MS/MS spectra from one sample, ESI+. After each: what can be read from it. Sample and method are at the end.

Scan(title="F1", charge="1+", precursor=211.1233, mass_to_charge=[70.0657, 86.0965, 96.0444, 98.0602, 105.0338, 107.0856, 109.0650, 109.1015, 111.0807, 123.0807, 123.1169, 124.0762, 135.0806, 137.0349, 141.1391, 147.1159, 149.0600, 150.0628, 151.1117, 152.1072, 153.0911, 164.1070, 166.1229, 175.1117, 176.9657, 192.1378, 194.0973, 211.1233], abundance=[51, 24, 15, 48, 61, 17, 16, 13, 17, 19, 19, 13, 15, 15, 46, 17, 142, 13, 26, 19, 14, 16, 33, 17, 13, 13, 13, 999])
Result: The ion is C14H15N2+. Another ion of the same compound would help confirm this. tR 187 s.

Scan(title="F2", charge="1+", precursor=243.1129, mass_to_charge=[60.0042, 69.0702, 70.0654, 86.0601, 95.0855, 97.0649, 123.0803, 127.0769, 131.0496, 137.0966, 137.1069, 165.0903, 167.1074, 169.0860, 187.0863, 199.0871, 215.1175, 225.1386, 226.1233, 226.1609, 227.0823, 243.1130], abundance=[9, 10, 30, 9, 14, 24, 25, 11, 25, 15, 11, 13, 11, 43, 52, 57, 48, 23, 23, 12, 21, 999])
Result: Ion C14H15N2O2+, likely [M+H]+ of C14H14N2O2; structure open. A better scan would help confirm this. (p = 0.73). tR 186 s.
Annotated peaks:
243.1130 C14H15N2O2+ precursor
227.0823 C13H11N2O2+ (loss of CH4)
215.1175 C13H15N2O+ (loss of CO)
199.0871 C12H11N2O+ (loss of C2H4O)
187.0863 C11H11N2O+ (loss of C3H4O)
131.0496 C9H7O+
123.0803 C8H11O+
97.0649 C6H9O+
95.0855 C7H11+
86.0601 C4H8NO+
70.0654 C4H8N+
69.0702 C5H9+

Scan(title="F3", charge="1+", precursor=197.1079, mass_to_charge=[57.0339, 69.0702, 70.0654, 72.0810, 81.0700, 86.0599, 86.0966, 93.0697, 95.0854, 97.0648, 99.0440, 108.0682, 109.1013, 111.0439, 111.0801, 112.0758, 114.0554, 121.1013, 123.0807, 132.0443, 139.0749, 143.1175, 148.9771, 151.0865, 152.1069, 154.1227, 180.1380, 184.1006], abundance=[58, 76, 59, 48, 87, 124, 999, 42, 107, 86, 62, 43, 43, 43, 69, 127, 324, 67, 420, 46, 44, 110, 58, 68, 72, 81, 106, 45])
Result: Best ion formula, uncertain: C13H13N2+. Another ion of the same compound would help confirm this. Much of the strong signal is not assigned to this ion. tR 179 s.

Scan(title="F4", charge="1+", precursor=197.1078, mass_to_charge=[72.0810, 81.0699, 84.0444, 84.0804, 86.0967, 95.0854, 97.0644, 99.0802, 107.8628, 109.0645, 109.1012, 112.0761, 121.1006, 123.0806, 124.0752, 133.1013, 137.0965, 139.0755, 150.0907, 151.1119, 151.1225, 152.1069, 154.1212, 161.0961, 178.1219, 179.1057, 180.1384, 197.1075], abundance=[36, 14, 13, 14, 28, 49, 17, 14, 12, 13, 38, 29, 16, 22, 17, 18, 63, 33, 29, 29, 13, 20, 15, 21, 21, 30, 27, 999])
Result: Best ion formula, uncertain: C13H13N2+. Another ion of the same compound would help confirm this. tR 181 s.

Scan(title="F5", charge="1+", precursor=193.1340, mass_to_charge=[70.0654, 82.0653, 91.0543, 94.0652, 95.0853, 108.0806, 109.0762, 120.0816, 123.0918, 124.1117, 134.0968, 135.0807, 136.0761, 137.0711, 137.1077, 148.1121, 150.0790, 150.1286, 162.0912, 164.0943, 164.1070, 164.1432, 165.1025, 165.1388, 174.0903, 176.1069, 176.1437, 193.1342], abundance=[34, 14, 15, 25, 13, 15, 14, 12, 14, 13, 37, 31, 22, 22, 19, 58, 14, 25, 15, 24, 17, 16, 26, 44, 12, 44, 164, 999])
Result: The ion is C11H17N2O+. A better scan would help confirm this. (p = 0.93). tR 184 s.
Annotated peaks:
193.1342 C11H17N2O+ precursor
176.1069 C11H14NO+ (loss of NH3)
165.1388 C10H17N2+ (loss of CO)
165.1025 C9H13N2O+ (loss of C2H4)
164.1070 C10H14NO+ (loss of CH3N)
164.0943 C9H12N2O+•
162.0912 C10H12NO+ (loss of CH5N)
150.1286 C10H16N+ (loss of HNCO)
148.1121 C10H14N+ (loss of CH3NO)
137.1077 C8H13N2+ (loss of C3H4O)
137.0711 C7H9N2O+ (loss of C4H8)
136.0761 C8H10NO+ (loss of C3H7N)
135.0807 C9H11O+ (loss of C2H6N2)
134.0968 C9H12N+ (loss of C2H5NO)
124.1117 C8H14N+ (loss of C3H3NO)
123.0918 C7H11N2+ (loss of C4H6O)
120.0816 C8H10N+ (loss of C3H7NO)
109.0762 C6H9N2+ (loss of C5H8O)
108.0806 C7H10N+ (loss of C4H7NO)
95.0853 C7H11+ (loss of C4H6N2O)
94.0652 C6H8N+ (loss of C5H9NO)
91.0543 C7H7+
82.0653 C5H8N+
70.0654 C4H8N+

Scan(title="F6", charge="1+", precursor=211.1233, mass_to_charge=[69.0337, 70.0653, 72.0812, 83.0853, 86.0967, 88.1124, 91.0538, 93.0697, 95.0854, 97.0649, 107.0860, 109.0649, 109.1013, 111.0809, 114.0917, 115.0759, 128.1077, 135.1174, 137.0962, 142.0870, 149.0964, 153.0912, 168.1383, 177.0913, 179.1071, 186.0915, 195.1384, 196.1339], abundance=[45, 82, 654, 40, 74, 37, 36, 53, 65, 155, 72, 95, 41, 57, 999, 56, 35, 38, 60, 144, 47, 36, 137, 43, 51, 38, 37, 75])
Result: Best ion formula, uncertain: C14H15N2+. A better scan would help confirm this. Much of the strong signal is not assigned to this ion. tR 186 s.

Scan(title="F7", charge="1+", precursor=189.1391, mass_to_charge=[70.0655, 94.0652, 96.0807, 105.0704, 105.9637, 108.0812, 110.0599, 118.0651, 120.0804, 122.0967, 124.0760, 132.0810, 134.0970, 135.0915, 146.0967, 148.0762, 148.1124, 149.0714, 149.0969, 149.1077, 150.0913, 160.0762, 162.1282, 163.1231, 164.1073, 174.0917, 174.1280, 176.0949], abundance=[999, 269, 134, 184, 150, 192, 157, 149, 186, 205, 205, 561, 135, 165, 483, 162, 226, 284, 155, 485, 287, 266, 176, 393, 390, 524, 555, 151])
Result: Best ion formula, uncertain: C12H17N2+. (p = 0.72). tR 180 s.
Annotated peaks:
163.1231 C10H15N2+ (loss of C2H2)
162.1282 C11H16N+ (loss of HCN)
149.1077 C9H13N2+ (loss of C3H4)
148.1124 C10H14N+ (loss of C2H3N)
146.0967 C10H12N+ (loss of C2H5N)
135.0915 C8H11N2+ (loss of C4H6)
134.0970 C9H12N+ (loss of C3H5N)
132.0810 C9H10N+ (loss of C3H7N)
122.0967 C8H12N+ (loss of C4H5N)
120.0804 C8H10N+ (loss of C4H7N)
118.0651 C8H8N+ (loss of C4H9N)
108.0812 C7H10N+ (loss of C5H7N)
105.0704 C8H9+ (loss of C4H8N2)
96.0807 C6H10N+ (loss of C6H7N)
94.0652 C6H8N+ (loss of C6H9N)
70.0655 C4H8N+

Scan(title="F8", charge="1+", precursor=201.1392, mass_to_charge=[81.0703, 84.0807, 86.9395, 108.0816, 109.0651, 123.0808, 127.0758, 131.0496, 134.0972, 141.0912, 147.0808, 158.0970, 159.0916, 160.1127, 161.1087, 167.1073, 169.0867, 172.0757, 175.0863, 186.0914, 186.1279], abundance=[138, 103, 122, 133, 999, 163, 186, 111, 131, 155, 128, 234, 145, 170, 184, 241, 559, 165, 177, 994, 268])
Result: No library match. No confident formula. Mass differences fit C3H6 to 159.0916. Low-mass fragments fit 160.1127 C11H14N+, 159.0916 C10H11N2+, 158.0970 C11H12N+, 134.0972 C9H12N+, 108.0816 C7H10N+, 81.0703 C6H9+. tR 180 s.

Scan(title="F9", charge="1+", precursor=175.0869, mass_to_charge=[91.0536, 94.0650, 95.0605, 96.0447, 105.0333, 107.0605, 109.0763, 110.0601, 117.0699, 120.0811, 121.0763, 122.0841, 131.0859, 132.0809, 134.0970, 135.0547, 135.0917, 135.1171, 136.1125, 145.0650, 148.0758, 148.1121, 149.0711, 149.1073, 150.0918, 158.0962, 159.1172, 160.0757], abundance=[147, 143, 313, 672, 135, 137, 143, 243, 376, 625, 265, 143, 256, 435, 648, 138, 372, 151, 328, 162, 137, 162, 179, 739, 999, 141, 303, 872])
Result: Best ion formula, uncertain: C10H11N2O+. tR 183 s.

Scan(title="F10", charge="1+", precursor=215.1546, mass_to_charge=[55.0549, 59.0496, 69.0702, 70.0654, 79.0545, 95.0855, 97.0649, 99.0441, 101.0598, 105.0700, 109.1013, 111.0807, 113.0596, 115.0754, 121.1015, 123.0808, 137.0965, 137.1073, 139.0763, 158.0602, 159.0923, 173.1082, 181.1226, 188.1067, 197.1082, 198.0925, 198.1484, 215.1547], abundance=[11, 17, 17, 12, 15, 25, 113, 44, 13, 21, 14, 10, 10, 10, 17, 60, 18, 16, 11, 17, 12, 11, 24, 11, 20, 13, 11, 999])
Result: Best ion formula, uncertain: C14H19N2+. A better scan would help confirm this. tR 184 s.

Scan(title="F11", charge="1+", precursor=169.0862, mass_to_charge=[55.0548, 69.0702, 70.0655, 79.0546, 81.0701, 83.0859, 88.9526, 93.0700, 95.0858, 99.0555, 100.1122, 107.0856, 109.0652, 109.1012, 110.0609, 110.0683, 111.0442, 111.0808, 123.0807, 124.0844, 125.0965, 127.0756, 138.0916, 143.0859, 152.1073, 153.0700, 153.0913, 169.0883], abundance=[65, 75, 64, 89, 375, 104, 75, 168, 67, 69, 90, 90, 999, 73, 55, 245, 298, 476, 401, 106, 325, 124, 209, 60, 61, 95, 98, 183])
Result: Ion C9H13O3+, likely [M+H]+ of C9H12O3; structure open. (p = 0.81). tR 179 s.
Annotated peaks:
169.0883 C9H13O3+ precursor
127.0756 C7H11O2+ (loss of C2H2O)
125.0965 C8H13O+ (loss of CO2)
123.0807 C8H11O+ (loss of CH2O2)
111.0808 C7H11O+ (loss of C2H2O2)
111.0442 C6H7O2+ (loss of C3H6O)
109.0652 C7H9O+ (loss of C2H4O2)
107.0856 C8H11+ (loss of CH2O3)
95.0858 C7H11+ (loss of C2H2O3)
93.0700 C7H9+ (loss of C2H4O3)
83.0859 C6H11+ (loss of C3H2O3)
81.0701 C6H9+ (loss of C3H4O3)
79.0546 C6H7+ (loss of C3H6O3)
69.0702 C5H9+
55.0548 C4H7+

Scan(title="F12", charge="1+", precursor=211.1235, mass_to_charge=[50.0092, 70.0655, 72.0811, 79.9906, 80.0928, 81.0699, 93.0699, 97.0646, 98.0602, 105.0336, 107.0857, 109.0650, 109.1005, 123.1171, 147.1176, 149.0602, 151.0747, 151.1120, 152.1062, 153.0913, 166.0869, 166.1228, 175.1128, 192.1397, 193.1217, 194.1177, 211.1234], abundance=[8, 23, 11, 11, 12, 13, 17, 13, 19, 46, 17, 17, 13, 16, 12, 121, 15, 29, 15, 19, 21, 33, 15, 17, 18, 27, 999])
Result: Best ion formula, uncertain: C14H15N2+. Another ion of the same compound would help confirm this. tR 181 s.

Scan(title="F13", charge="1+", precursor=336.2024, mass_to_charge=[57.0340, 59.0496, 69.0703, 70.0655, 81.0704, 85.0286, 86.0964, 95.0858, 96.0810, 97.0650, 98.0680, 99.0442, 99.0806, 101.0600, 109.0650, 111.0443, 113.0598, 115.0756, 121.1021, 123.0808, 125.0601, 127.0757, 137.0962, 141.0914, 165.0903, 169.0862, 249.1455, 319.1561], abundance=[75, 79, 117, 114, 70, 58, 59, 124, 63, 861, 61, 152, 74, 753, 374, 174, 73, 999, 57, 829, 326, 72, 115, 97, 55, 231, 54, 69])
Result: Ion C15H30NO7+, likely [M+NH4]+ of C15H26O7; structure open. (p = 0.87). tR 179 s.
Annotated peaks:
169.0862 C9H13O3+
141.0914 C8H13O2+
137.0962 C9H13O+
127.0757 C7H11O2+
125.0601 C7H9O2+
123.0808 C8H11O+
121.1021 C9H13+
115.0756 C6H11O2+
113.0598 C6H9O2+
111.0443 C6H7O2+
109.0650 C7H9O+
101.0600 C5H9O2+
99.0806 C6H11O+
99.0442 C5H7O2+
97.0650 C6H9O+
95.0858 C7H11+
85.0286 C4H5O2+
81.0704 C6H9+
69.0703 C5H9+
59.0496 C3H7O+
57.0340 C3H5O+

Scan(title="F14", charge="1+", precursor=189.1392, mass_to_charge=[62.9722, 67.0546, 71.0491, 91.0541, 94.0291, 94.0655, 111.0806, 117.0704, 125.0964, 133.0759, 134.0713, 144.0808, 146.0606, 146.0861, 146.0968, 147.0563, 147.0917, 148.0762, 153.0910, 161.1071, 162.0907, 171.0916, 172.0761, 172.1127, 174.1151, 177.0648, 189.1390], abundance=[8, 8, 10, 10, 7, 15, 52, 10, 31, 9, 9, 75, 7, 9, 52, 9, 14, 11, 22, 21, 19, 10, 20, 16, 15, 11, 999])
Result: Best ion formula, uncertain: C12H17N2+. A better scan would help confirm this. (p = 0.88). tR 181 s.
Annotated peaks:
189.1390 C12H17N2+ precursor
174.1151 C11H14N2+•
172.1127 C12H14N+ (loss of NH3)
161.1071 C10H13N2+ (loss of C2H4)
147.0917 C9H11N2+ (loss of C3H6)
146.0968 C10H12N+ (loss of C2H5N)
144.0808 C10H10N+ (loss of C2H7N)
133.0759 C8H9N2+ (loss of C4H8)
117.0704 C9H9+ (loss of C3H8N2)
94.0655 C6H8N+ (loss of C6H9N)
91.0541 C7H7+ (loss of C5H10N2)
67.0546 C5H7+

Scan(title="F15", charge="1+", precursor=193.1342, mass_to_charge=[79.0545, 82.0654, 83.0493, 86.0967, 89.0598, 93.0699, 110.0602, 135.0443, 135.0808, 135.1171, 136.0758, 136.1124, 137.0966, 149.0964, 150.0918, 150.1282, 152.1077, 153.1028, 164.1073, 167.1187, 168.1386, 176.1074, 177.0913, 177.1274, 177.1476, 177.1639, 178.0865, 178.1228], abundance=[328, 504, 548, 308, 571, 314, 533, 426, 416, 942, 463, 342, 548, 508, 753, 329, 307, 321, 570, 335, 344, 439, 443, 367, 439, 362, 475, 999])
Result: Best ion formula, uncertain: C11H17N2O+. A better scan would help confirm this. (p = 0.81). tR 185 s.
Annotated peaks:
176.1074 C11H14NO+ (loss of NH3)
167.1187 C9H15N2O+ (loss of C2H2)
164.1073 C10H14NO+ (loss of CH3N)
153.1028 C8H13N2O+ (loss of C3H4)
152.1077 C9H14NO+ (loss of C2H3N)
150.1282 C10H16N+ (loss of HNCO)
150.0918 C9H12NO+ (loss of C2H5N)
149.0964 C10H13O+ (loss of CH4N2)
137.0966 C9H13O+ (loss of C2H4N2)
136.1124 C9H14N+ (loss of C2H3NO)
136.0758 C8H10NO+ (loss of C3H7N)
135.1171 C10H15+ (loss of CH2N2O)
135.0808 C9H11O+ (loss of C2H6N2)
110.0602 C6H8NO+ (loss of C5H9N)
93.0699 C7H9+
86.0967 C5H12N+
83.0493 C5H7O+
82.0654 C5H8N+
79.0545 C6H7+

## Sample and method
Organism or sample type: Homo sapiens
Mass spectrometer: Q Exactive
Treatment: hydrogen peroxide bleaching
Material: tooth crown (enamel and dentin)
Method: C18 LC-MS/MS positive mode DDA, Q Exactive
Dataset: phase 3 300 human teeth samples
Keywords: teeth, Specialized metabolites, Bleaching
